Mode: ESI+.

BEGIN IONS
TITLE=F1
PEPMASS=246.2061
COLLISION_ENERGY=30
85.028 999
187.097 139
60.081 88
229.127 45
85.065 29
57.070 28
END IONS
Best ion formula, uncertain: C13H28NO3+. (p = 0.84).
Peak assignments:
- m/z 85.028 C4H5O2+
- m/z 60.081 C3H10N+

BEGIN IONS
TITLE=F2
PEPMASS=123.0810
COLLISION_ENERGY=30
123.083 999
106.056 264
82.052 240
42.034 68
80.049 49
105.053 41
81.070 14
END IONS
By mass alone: 81.070 C6H9+, 80.049 C5H6N+.

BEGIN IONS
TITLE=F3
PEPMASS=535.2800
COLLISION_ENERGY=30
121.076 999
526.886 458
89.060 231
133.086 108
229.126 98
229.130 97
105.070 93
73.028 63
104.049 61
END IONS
By mass alone: 133.086 C6H13O3+, 121.076 C7H9N2+, 105.070 C8H9+, 104.049 C7H6N+, 89.060 C4H9O2+, 73.028 C3H5O2+.

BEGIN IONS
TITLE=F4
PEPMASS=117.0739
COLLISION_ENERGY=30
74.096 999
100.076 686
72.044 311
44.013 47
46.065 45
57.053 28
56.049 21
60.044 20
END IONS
No confident match or formula.

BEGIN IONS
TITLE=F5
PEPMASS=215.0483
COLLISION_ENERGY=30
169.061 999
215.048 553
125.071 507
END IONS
Best ion formula, uncertain: C8H11N2O3S+. (p = 0.80).
Peak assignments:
- m/z 215.048 C8H11N2O3S+ (precursor)
- m/z 169.061 C7H9N2O3+
- m/z 125.071 C6H9N2O+

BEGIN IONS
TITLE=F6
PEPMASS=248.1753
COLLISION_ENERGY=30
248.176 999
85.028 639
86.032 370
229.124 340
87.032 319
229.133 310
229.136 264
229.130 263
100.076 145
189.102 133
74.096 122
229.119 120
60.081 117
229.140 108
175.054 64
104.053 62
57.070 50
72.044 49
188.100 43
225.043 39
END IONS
Mass differences fit C3H9N to 189.102. By mass alone: 100.076 C5H10NO+, 74.096 C4H12N+, 72.044 C3H6NO+, 60.081 C3H10N+, 57.070 C4H9+.

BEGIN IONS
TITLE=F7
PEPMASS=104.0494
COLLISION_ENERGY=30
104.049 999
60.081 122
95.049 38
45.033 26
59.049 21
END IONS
Best ion formula, uncertain: C7H6N+.

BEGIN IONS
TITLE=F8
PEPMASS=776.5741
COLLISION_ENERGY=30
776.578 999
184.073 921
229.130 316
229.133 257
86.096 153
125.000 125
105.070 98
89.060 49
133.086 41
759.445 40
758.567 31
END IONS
By mass alone: 105.070 C8H9+, 89.060 C4H9O2+, 86.096 C5H12N+.

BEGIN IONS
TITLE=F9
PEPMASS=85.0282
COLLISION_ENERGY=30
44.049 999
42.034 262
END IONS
The ion is C4H5O2+. Possibly formed in the source. Much of the strong signal is not assigned to this ion.

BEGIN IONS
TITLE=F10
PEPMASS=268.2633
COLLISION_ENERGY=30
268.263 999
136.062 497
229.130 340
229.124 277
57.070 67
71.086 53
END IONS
By mass alone: 71.086 C5H11+, 57.070 C4H9+.

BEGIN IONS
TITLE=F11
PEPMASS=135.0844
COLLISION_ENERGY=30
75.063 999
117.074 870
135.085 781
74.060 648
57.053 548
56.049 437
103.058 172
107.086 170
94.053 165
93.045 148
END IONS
The ion is C5H12NO3+. The selected precursor is its M+1 isotope peak.

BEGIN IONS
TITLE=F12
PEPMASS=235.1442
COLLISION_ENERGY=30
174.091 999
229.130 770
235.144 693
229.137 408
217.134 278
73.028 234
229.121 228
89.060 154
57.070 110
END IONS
Mass differences fit H2O to 217.134. By mass alone: 89.060 C4H9O2+, 73.028 C3H5O2+, 57.070 C4H9+.

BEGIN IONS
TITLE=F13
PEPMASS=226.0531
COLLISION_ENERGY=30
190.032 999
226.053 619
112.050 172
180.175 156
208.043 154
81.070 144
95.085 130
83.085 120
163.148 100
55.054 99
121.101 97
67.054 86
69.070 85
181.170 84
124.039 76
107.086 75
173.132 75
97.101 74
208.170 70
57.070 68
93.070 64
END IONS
Mass differences fit H2O to 208.043, 2 H2O to 190.032. Candidate ion formulas, none certain: C10H12NO3S+ (score 0.85, explains 64%). Top candidate: [M+H]+ of C10H11NO3S. If C10H12NO3S+: main product ions: 208.043 C10H10NO2S+, 190.032 C10H8NOS+, 124.039 C6H6NO2+, 107.086 C8H11+, 95.085 C7H11+, 93.070 C7H9+, 81.070 C6H9+, 69.070 C5H9+, 67.054 C5H7+, 57.070 C4H9+, 55.054 C4H7+.

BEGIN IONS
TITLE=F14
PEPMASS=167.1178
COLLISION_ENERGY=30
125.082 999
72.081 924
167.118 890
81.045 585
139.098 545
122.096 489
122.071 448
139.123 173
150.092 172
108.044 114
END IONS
Likely formula C9H14N2O ([M+H]+, ion C9H15N2O+). (p = 0.89).
Peak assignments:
- m/z 167.118 C9H15N2O+ (precursor)
- m/z 150.092 C9H12NO+
- m/z 139.123 C8H15N2+
- m/z 122.096 C8H12N+
- m/z 108.044 C6H6NO+
- m/z 81.045 C4H5N2+
- m/z 72.081 C4H10N+

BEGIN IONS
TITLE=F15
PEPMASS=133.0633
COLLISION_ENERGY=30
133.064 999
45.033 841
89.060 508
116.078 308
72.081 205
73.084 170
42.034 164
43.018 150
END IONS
By mass alone: 72.081 C4H10N+, 45.033 C2H5O+, 43.018 C2H3O+.

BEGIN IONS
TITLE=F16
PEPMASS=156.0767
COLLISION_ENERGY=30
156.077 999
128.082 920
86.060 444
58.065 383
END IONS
Likely formula C6H9N3O2 ([M+H]+, ion C6H10N3O2+). (p = 0.84).
Peak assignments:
- m/z 156.077 C6H10N3O2+ (precursor)
- m/z 128.082 C5H10N3O+
- m/z 86.060 C4H8NO+
- m/z 58.065 C3H8N+
Chance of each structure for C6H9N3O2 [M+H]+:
- 3-amino-5,6,8,8a-tetrahydroimidazo[5,1-c][1,4]oxazin-1-one, NC1=NC(=O)C2COCCN12 (0.05)
- 2-(1,2,4-oxadiazol-3-yl)morpholine, c1nc(C2CNCCO2)no1 (0.05)
- something else (0.90)
